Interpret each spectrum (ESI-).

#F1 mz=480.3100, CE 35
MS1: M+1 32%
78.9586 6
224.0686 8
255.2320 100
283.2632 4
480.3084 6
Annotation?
Assigned ions: 283.2632 C18H35O2-, 255.2320 C16H31O2-, 224.0686 C7H15NO5P-, 78.9586 O3P-. Likely formula C23H48NO7P ([M-H]-, ion C23H47NO7P-). Class: Glycerophospholipids. Confidence 0.99. Retention 98 s.
Candidates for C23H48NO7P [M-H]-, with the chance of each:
CCCCCCCCCCCCCCCC(=O)OCC(O)COP(=O)(O)OCCN(C)C: 0.30
none of these: 0.70

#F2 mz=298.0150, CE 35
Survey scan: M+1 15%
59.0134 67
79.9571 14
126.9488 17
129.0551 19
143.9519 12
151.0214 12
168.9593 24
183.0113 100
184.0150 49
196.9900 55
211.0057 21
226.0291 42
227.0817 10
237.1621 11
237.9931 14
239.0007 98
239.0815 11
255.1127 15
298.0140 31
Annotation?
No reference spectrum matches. No confident formula. Losses from the precursor: C2H4O2 to 237.9931. Low-mass fragments fit 59.0134 C2H3O2-. Retention 122 s.

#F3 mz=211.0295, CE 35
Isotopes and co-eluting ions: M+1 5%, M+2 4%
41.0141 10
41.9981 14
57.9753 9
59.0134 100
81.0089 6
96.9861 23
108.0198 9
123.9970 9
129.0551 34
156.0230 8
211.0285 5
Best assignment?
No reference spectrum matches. No confident formula. Low-mass fragments fit 129.0551 C6H9O3-, 108.0198 C4H2N3O-, 59.0134 C2H3O2-. Retention 100 s.

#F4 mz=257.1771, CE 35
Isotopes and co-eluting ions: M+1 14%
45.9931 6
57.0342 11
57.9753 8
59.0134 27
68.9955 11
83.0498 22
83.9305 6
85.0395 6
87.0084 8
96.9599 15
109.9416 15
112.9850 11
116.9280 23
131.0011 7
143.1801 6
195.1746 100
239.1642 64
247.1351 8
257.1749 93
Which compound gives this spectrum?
Peaks explained: 239.1642 C14H23O3-, 195.1746 C13H23O-, 87.0084 C3H3O3-, 83.0498 C5H7O-, 59.0134 C2H3O2-, 57.0342 C3H5O-. Likely the lipid FA 14:1;O2 (C14H26O4, [M-H]-). Confidence 0.72. Retention 107 s.

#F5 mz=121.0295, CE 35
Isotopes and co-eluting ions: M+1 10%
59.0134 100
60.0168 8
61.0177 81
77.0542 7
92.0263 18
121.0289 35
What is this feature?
Likely formula C7H6O2 ([M-H]-, ion C7H5O2-). Retention 112 s.

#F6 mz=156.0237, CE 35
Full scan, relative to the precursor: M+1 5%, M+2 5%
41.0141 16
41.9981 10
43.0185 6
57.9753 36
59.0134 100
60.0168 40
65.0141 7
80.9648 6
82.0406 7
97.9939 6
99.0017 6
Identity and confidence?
Fragment formulas: 82.0406 C3H4N3-, 65.0141 C3HN2-, 57.9753 CNS-, 41.9981 CNO-. Best ion formula, uncertain: C5H6N3OS-. Retention 101 s.

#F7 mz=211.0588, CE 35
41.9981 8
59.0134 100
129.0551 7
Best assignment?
Best ion formula, uncertain: C8H12NaO5-. This ion alone may not settle the call. Confidence 0.90. The spectrum may be mixed. Retention 116 s.

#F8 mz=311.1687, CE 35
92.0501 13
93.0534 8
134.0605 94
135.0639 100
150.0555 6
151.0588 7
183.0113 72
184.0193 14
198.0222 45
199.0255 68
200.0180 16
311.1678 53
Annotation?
Fragments: 183.0113 C8H7O3S-, 151.0588 C9H11S-. Likely formula C17H28O3S ([M-H]-, ion C17H27O3S-). Some main peaks are unassigned, so the spectrum may be mixed. The spectrum may be mixed. Retention 105 s.

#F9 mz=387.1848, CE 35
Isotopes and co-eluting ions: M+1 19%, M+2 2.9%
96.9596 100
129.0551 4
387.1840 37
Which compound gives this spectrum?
Main product ions: 129.0551 C6H9O3-, 96.9596 HO4S-. Best ion formula, uncertain: C19H31O6S-. Confidence 0.68. Retention 119 s.

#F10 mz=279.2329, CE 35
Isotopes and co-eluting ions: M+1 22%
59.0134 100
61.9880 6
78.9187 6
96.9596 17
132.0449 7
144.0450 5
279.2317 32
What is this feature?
Likely formula C18H32O2 ([M-H]-, ion C18H31O2-). Confidence 0.76. Retention 122 s.

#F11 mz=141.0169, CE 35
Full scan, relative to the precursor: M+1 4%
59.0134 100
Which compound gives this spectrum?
Composition C4H6NaO4-; not identified further. This ion alone may not settle the call. Confidence 0.91. Retention 96 s.

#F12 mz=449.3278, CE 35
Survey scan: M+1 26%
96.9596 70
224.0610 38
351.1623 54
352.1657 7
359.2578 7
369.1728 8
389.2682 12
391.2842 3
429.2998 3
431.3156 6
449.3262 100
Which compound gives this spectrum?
Assigned ions: 431.3156 C27H43O4-, 391.2842 C24H39O4-, 389.2682 C24H37O4-, 359.2578 C23H35O3-. Best ion formula, uncertain: C27H45O5-. Retention 96 s.

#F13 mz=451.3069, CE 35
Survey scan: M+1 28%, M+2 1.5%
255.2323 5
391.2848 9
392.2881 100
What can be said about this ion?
Best ion formula, uncertain: C26H43O6-. Some main peaks are unassigned, so the spectrum may be mixed. Retention 97 s.

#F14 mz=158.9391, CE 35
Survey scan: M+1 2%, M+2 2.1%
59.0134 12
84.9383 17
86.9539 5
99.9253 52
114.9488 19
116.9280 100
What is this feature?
Likely inorganic or metal-containing ion. Confidence 0.80. Retention 111 s.

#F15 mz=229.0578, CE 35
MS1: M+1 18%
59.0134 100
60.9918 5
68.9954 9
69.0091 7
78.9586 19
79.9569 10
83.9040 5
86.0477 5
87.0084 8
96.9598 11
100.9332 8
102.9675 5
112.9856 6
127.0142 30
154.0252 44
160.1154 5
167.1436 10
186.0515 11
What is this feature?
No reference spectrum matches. Formula candidates: C7H9N4O5- (52% of fragment height). Top candidate: [M-H]- of C7H10N4O5. If C7H9N4O5-: assigned ions: 186.0515 C6H8N3O4-, 154.0252 C5H4N3O3-, 127.0142 C4H3N2O3-, 59.0134 C2H3O2-. Losses from the precursor: HNCO to 186.0515, C2H5NO2 to 154.0252. Retention 96 s.

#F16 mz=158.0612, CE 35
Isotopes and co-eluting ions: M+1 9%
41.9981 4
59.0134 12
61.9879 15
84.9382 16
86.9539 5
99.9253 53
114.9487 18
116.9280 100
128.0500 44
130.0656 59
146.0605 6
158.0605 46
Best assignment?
Assigned ions: 130.0656 C9H8N-, 128.0500 C9H6N-. Composition C10H8NO-; not identified further. Some main peaks are unassigned, so the spectrum may be mixed. Retention 106 s.

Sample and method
Organism: Homo sapiens
MS platform: Thermo Orbitrap Fusion Lumos Tribrid
Preparation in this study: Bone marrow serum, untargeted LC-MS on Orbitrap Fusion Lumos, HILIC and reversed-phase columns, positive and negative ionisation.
Treatment: CD19 CAR T cell therapy
Material: bone marrow serum
Clinical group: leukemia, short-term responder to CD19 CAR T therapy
Method: HILIC negative
Time: day 28 after CAR T infusion
Project: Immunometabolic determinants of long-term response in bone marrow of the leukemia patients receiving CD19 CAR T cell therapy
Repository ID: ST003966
